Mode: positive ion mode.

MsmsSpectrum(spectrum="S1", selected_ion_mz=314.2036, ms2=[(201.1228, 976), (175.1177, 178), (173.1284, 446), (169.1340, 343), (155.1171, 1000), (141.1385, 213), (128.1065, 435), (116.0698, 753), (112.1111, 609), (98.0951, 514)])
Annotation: The ion is C15H28N3O4+. Class: Carboxylic acids and derivatives. A better scan would help confirm this. RT 4.0 min.
Peak assignments: 201.1228 C9H17N2O3+ (C6H11NO lost); 173.1284 C8H17N2O2+ (C7H11NO2 lost); 169.1340 C9H17N2O+ (C6H11NO3 lost); 155.1171 C8H15N2O+ (C7H13NO3 lost); 141.1385 C8H17N2+ (C7H11NO4 lost); 128.1065 C7H14NO+ (C8H14N2O3 lost); 116.0698 C5H10NO2+ (C10H18N2O2 lost); 112.1111 C7H14N+; 98.0951 C6H12N+

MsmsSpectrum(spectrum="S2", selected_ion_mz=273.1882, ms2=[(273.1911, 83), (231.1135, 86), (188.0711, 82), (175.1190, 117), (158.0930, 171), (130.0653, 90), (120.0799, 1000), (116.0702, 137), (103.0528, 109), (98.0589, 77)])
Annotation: Tentative formulas, best first: C12H25N4O3+ 0.31. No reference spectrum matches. RT 3.7 min.

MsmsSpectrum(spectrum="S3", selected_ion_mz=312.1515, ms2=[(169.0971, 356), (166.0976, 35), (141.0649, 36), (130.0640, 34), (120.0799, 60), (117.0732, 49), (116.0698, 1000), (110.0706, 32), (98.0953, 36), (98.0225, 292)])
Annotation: Ion C14H22N3O5+, likely [M+H]+ of C14H21N3O5; structure open. Class: Carboxylic acids and derivatives. RT 4.3 min.
Peak assignments: 169.0971 C8H13N2O2+ (C6H9NO3 lost); 120.0799 C8H10N+ (C6H12N2O5 lost); 116.0698 C5H10NO2+ (C9H12N2O3 lost); 98.0225 C4H4NO2+

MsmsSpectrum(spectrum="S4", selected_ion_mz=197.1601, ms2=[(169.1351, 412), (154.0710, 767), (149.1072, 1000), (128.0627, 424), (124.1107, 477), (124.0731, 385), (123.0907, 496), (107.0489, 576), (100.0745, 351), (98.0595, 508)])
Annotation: Formula: undetermined. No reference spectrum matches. RT 4.1 min.

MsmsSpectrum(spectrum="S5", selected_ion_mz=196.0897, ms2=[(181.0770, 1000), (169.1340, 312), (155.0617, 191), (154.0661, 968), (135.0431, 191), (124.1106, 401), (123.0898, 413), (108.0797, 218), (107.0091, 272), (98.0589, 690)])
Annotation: Formula: undetermined. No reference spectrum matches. RT 3.9 min.

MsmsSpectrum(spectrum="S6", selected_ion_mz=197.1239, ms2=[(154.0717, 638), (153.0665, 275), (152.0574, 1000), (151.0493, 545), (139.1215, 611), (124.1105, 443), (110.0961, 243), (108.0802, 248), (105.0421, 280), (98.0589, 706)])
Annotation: Formula: undetermined. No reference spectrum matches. RT 3.4 min.

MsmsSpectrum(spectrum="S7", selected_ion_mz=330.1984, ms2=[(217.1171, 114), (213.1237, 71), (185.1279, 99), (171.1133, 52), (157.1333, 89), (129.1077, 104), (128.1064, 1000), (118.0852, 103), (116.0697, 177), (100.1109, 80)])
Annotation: Tentative composition C15H28N3O5+. RT 4.3 min.
Peak assignments: 217.1171 C9H17N2O4+ (C6H11NO lost); 213.1237 C10H17N2O3+ (C5H11NO2 lost); 185.1279 C9H17N2O2+ (C6H11NO3 lost); 171.1133 C8H15N2O2+ (C7H13NO3 lost); 157.1333 C8H17N2O+ (C7H11NO4 lost); 128.1064 C7H14NO+; 118.0852 C5H12NO2+; 116.0697 C5H10NO2+; 100.1109 C6H14N+

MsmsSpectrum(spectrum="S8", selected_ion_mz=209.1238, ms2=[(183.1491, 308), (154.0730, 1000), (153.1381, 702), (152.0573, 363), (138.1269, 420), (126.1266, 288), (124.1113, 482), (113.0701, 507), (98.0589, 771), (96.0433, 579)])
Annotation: Small ions: 126.1266 C8H16N+. Formula: undetermined. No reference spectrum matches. RT 4.1 min.

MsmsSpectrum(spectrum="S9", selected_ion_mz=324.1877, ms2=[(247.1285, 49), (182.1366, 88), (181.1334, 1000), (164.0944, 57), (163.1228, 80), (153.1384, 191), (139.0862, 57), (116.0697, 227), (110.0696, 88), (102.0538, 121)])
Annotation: Tentative composition C16H26N3O4+. A better scan would help confirm this. RT 3.9 min.
Peak assignments: 247.1285 C15H19O3+ (CH7N3O lost); 181.1334 C10H17N2O+ (C6H9NO3 lost); 163.1228 C10H15N2+ (C6H11NO4 lost); 153.1384 C9H17N2+ (C7H9NO4 lost); 139.0862 C7H11N2O+ (C9H15NO3 lost); 116.0697 C5H10NO2+; 110.0696 C5H8N3+; 102.0538 C4H8NO2+

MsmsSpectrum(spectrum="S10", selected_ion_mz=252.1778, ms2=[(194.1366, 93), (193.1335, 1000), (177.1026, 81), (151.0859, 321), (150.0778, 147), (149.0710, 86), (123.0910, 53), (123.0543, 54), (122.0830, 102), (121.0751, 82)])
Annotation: Formula: undetermined. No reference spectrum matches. RT 3.7 min.

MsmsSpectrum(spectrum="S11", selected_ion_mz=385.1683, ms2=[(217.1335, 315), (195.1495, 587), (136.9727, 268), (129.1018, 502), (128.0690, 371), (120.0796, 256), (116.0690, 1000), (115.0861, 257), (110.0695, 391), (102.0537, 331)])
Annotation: Small ions: 116.0690 C5H10NO2+, 115.0861 C5H11N2O+, 102.0537 C4H8NO2+. Formula: undetermined. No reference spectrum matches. RT 3.5 min.

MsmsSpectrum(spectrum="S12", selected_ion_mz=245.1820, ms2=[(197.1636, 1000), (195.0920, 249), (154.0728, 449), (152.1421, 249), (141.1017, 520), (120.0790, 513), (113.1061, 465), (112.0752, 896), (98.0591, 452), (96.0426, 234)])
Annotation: Small ions: 113.1061 C6H13N2+. Tentative formulas, best first: C12H25N2O3+ 0.17. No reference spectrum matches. RT 4.2 min.

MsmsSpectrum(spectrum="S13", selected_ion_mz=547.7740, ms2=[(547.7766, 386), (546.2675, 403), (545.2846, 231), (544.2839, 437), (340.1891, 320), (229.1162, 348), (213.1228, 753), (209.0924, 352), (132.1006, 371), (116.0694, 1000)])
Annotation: Small ions: 116.0694 C5H10NO2+. Formula: undetermined. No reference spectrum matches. RT 4.2 min.

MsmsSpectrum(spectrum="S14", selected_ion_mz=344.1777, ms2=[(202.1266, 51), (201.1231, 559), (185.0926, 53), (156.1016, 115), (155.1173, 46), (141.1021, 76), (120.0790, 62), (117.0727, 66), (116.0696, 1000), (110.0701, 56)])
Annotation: Ion C15H26N3O6+, likely [M+H]+ of C15H25N3O6; structure open. Class: Carboxylic acids and derivatives. RT 3.5 min.
Peak assignments: 201.1231 C9H17N2O3+ (C6H9NO3 lost); 185.0926 C8H13N2O3+ (C7H13NO3 lost); 156.1016 C8H14NO2+ (C7H12N2O4 lost); 155.1173 C8H15N2O+ (C7H11NO5 lost); 141.1021 C7H13N2O+; 120.0790 C8H10N+; 116.0696 C5H10NO2+; 110.0701 C5H8N3+
Possible structures for C15H25N3O6 [M+H]+ (probability): Asp-Ile-Pro, CCC(C)C(NC(=O)C(N)CC(=O)O)C(=O)N1CCCC1C(=O)O 28%; Asp-Leu-Pro, CC(C)CC(NC(=O)C(N)CC(=O)O)C(=O)N1CCCC1C(=O)O 5%; not listed 67%

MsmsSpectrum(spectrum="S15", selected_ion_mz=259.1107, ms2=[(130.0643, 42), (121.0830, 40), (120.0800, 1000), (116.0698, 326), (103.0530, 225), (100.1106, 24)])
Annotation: Small ions: 116.0698 C5H10NO2+. Tentative formulas, best first: C11H19N2O3S+ 0.16. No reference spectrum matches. RT 3.7 min.

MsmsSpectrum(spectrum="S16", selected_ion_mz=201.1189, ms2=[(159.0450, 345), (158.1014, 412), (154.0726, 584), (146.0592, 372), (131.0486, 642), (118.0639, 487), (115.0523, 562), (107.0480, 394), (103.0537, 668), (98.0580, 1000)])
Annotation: Formula: undetermined. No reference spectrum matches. RT 3.7 min.

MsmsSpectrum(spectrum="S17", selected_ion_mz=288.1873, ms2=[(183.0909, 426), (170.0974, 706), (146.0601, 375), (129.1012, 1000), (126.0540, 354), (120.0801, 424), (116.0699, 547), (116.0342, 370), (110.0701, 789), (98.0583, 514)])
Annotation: Formula: undetermined. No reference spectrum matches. RT 3.8 min.

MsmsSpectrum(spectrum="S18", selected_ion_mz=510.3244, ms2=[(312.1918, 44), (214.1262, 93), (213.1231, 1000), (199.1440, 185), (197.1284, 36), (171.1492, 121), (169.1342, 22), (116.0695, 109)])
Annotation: Likely CC(C)C(N)C(=O)NC(C(=O)NC(C(=O)N1CCCC1C(=O)N1CCCC1C(=O)O)C(C)C)C(C)C or a close isomer (C25H43N5O6, [M+H]+). Class: Polypeptides. RT 4.1 min.
Peak assignments: 312.1918 C15H26N3O4+ (C10H18N2O2 lost); 213.1231 C10H17N2O3+; 199.1440 C10H19N2O2+; 171.1492 C9H19N2O+; 116.0695 C5H10NO2+
Possible structures for C25H43N5O6 [M+H]+ (probability): CC(C)C(N)C(=O)NC(C(=O)NC(C(=O)N1CCCC1C(=O)N1CCCC1C(=O)O)C(C)C)C(C)C 78%; not listed 22%

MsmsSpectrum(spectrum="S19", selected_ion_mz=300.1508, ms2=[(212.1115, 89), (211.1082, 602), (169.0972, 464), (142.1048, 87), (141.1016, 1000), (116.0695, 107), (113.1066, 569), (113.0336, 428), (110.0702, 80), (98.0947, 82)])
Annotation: Small ions: 116.0695 C5H10NO2+, 113.1066 C6H13N2+, 98.0947 C6H12N+. Formula: undetermined. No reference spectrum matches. RT 3.6 min.

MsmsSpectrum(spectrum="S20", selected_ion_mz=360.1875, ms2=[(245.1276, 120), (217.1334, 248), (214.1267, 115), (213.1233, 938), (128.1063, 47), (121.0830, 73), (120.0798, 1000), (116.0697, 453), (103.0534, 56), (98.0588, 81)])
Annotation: Likely Phe-Pro-Pro, NC(Cc1ccccc1)C(=O)N1CCCC1C(=O)N1CCCC1C(=O)O or a close isomer (C19H25N3O4, [M+H]+). Class: Polypeptides. RT 4.3 min.
Peak assignments: 245.1276 C14H17N2O2+ (C5H9NO2 lost); 217.1334 C13H17N2O+ (C6H9NO3 lost); 213.1233 C10H17N2O3+ (C9H9NO lost); 128.1063 C7H14NO+; 120.0798 C8H10N+; 116.0697 C5H10NO2+; 103.0534 C8H7+; 98.0588 C5H8NO+
Possible structures for C19H25N3O4 [M+H]+ (probability): Phe-Pro-Pro, NC(Cc1ccccc1)C(=O)N1CCCC1C(=O)N1CCCC1C(=O)O 76%; not listed 24%

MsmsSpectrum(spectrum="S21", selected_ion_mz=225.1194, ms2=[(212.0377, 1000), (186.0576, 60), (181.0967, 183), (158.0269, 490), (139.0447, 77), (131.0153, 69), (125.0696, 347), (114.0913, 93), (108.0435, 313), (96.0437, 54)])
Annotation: The ion is C11H17N2O3+. A better scan would help confirm this. Much of the strong signal is not assigned to this ion. RT 3.4 min.

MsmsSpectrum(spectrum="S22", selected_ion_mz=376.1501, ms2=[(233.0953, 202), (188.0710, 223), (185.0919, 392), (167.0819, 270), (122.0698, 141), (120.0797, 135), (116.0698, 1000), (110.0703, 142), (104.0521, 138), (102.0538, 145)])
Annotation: Ion C15H26N3O6S+, likely [M+H]+ of C15H25N3O6S; structure open. Class: Carboxylic acids and derivatives. RT 3.6 min.
Peak assignments: 185.0919 C8H13N2O3+ (C7H13NO3S lost); 167.0819 C8H11N2O2+; 122.0698 C6H8N3+; 120.0797 C8H10N+; 116.0698 C5H10NO2+; 110.0703 C5H8N3+; 104.0521 C4H10NS+; 102.0538 C4H8NO2+
Possible structures for C15H25N3O6S [M+H]+ (probability): Glu-Met-Pro, CSCCC(NC(=O)C(N)CCC(=O)O)C(=O)N1CCCC1C(=O)O 43%; not listed 57%

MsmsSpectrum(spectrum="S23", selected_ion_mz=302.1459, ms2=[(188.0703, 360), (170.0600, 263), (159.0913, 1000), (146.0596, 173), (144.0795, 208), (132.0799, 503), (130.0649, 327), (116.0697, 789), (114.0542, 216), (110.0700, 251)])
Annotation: [M+H]+ of C16H19N3O3; a weak lead is trp-pro, NC(Cc1c[nH]c2ccccc12)C(=O)N1CCCC1C(=O)O or something close to it. A better scan would help confirm this. RT 4.3 min.
Peak assignments: 188.0703 C11H10NO2+ (C5H10N2O lost); 170.0600 C11H8NO+ (C5H12N2O2 lost); 159.0913 C10H11N2+ (C6H9NO3 lost); 146.0596 C9H8NO+ (C7H12N2O2 lost); 144.0795 C10H10N+ (C6H10N2O3 lost); 132.0799 C9H10N+ (C7H10N2O3 lost); 130.0649 C9H8N+ (C7H12N2O3 lost); 116.0697 C5H10NO2+ (C11H10N2O lost); 114.0542 C5H8NO2+ (C11H12N2O lost); 110.0700 C5H8N3+ (C11H12O3 lost)
Possible structures for C16H19N3O3 [M+H]+ (probability): trp-pro, NC(Cc1c[nH]c2ccccc12)C(=O)N1CCCC1C(=O)O 52%; not listed 48%

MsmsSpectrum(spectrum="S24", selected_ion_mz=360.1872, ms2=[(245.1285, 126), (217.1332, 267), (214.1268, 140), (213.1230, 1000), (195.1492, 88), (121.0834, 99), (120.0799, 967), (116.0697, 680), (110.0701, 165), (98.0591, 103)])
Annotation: Likely Phe-Pro-Pro, NC(Cc1ccccc1)C(=O)N1CCCC1C(=O)N1CCCC1C(=O)O or a close isomer (C19H25N3O4, [M+H]+). Class: Polypeptides. RT 3.6 min.
Peak assignments: 245.1285 C14H17N2O2+ (C5H9NO2 lost); 217.1332 C13H17N2O+ (C6H9NO3 lost); 213.1230 C10H17N2O3+ (C9H9NO lost); 195.1492 C11H19N2O+ (C8H7NO3 lost); 120.0799 C8H10N+; 116.0697 C5H10NO2+; 110.0701 C5H8N3+; 98.0591 C5H8NO+
Possible structures for C19H25N3O4 [M+H]+ (probability): Phe-Pro-Pro, NC(Cc1ccccc1)C(=O)N1CCCC1C(=O)N1CCCC1C(=O)O 73%; not listed 27%

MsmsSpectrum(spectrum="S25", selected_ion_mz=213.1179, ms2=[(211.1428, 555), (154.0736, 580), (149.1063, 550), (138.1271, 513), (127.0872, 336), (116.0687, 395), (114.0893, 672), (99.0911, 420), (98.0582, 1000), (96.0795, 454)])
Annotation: Small ions: 116.0687 C5H10NO2+, 99.0911 C5H11N2+. Formula: undetermined. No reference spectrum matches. RT 3.5 min.

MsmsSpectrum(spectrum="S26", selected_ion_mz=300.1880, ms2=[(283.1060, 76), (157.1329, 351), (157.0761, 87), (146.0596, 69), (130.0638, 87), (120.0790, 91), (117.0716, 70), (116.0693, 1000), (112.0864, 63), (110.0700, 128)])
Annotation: Tentative composition C14H26N3O4+. Class: Carboxylic acids and derivatives. RT 4.1 min.
Peak assignments: 157.1329 C8H17N2O+ (C6H9NO3 lost); 157.0761 C10H9N2+ (C4H17NO4 lost); 146.0596 C9H8NO+ (C5H18N2O3 lost); 130.0638 C9H8N+ (C5H18N2O4 lost); 120.0790 C8H10N+ (C6H16N2O4 lost); 116.0693 C5H10NO2+ (C9H16N2O2 lost); 112.0864 C5H10N3+ (C9H16O4 lost); 110.0700 C5H8N3+ (C9H18O4 lost)
Possible structures for C14H25N3O4 [M+H]+ (probability): Leu-Ala-Pro, CC(C)CC(N)C(=O)NC(C)C(=O)N1CCCC1C(=O)O 14%; Ala-Leu-Pro, CC(C)CC(NC(=O)C(C)N)C(=O)N1CCCC1C(=O)O 11%; Ala-Ile-Pro, CCC(C)C(NC(=O)C(C)N)C(=O)N1CCCC1C(=O)O 11%; Ile-Ala-Pro, CCC(C)C(N)C(=O)NC(C)C(=O)N1CCCC1C(=O)O 10%; not listed 54%

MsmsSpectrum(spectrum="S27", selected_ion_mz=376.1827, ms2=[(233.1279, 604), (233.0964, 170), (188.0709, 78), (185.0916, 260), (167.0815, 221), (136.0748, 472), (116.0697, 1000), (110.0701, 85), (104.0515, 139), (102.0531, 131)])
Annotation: Small ions: 116.0697 C5H10NO2+, 102.0531 C4H8NO2+. Formula: undetermined. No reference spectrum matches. RT 3.5 min.

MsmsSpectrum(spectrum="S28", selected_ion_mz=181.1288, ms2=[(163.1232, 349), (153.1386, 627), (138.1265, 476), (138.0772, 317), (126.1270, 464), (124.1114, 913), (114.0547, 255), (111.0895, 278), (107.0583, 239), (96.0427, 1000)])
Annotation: Small ions: 126.1270 C8H16N+. Formula: undetermined. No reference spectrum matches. RT 4.1 min.

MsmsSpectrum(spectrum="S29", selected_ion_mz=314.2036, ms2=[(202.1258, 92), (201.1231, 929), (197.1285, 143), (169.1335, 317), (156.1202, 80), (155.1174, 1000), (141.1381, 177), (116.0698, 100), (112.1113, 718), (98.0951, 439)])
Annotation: Ion C15H28N3O4+, likely [M+H]+ of C15H27N3O4; structure open. Class: Carboxylic acids and derivatives. RT 4.4 min.
Peak assignments: 201.1231 C9H17N2O3+ (C6H11NO lost); 197.1285 C10H17N2O2+ (C5H11NO2 lost); 169.1335 C9H17N2O+ (C6H11NO3 lost); 155.1174 C8H15N2O+ (C7H13NO3 lost); 141.1381 C8H17N2+ (C7H11NO4 lost); 116.0698 C5H10NO2+ (C10H18N2O2 lost); 112.1113 C7H14N+; 98.0951 C6H12N+

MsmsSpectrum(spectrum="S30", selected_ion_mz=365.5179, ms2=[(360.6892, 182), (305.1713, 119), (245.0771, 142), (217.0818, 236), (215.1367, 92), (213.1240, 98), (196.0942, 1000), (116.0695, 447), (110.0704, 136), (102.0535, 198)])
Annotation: Small ions: 116.0695 C5H10NO2+, 102.0535 C4H8NO2+. Formula: undetermined. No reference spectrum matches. RT 4.1 min.

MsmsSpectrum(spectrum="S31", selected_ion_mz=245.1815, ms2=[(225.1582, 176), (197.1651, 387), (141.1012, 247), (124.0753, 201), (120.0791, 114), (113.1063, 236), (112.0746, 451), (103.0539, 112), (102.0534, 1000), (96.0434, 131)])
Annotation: Tentative formulas, best first: C12H25N2O3+ 0.31. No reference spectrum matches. RT 3.7 min.

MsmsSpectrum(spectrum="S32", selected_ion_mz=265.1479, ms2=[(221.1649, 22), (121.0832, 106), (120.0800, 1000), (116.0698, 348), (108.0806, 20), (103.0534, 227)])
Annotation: Ion C12H22N2NaO3+, likely [M+Na]+ of C12H22N2O3; structure open. Another ion of the same compound would help confirm this. RT 4.0 min.
Peak assignments: 120.0800 C8H10N+ (C4H12NNaO3 lost); 116.0698 C5H10NO2+ (C7H12NNaO lost); 103.0534 C8H7+ (C4H15N2NaO3 lost)

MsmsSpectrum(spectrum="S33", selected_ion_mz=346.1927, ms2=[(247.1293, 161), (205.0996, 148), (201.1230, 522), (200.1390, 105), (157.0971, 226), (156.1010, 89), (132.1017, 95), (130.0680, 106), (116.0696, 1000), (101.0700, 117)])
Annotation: Small ions: 116.0696 C5H10NO2+, 101.0700 C4H9N2O+. Formula: undetermined. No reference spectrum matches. RT 3.4 min.

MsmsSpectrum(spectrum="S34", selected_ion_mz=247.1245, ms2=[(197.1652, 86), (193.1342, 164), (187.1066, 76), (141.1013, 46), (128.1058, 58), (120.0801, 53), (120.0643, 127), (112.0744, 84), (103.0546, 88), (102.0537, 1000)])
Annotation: Small ions: 120.0643 C4H10NO3+. Formula: undetermined. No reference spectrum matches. RT 3.8 min.

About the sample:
Source: Photorhabdus or Xenorhabdus
Instrument: impact
Preparation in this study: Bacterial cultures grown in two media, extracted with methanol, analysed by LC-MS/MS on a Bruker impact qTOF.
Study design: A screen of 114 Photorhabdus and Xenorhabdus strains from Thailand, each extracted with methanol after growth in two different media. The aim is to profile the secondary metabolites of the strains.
Material: bacterial culture extract
Extract: methanol
Method: Bruker impact qTOF LC-MS/MS
Dataset: PhotoXeno Thai screen
Accession: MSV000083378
